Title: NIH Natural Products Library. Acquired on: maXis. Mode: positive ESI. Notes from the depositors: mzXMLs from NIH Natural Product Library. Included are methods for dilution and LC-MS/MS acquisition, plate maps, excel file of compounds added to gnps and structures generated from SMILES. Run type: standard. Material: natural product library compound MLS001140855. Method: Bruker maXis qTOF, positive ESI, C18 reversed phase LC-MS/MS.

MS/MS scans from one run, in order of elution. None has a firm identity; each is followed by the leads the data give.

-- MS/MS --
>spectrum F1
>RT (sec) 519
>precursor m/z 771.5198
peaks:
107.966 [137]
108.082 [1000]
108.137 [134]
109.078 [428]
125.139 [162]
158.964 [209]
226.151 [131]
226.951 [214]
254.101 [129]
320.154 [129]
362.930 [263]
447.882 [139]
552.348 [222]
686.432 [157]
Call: Low-mass fragments fit 109.078 C6H9N2+, 108.082 C7H10N+. No formula scored well. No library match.

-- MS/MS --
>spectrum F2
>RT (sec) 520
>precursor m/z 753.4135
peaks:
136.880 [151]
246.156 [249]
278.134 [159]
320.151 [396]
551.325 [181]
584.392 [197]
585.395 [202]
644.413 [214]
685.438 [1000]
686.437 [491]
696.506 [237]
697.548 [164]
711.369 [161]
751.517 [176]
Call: Mass differences fit C3H6 to 711.369. No formula scored well. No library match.

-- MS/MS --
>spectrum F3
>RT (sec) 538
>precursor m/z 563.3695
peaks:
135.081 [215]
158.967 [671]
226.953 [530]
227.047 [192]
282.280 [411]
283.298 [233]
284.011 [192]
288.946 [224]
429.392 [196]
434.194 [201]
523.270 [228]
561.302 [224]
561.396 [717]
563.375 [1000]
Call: No formula scored well. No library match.

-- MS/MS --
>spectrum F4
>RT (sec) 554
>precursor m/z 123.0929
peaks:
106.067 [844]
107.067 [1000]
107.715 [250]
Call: Ion formula probably C7H11N2+. A better scan would help confirm this.
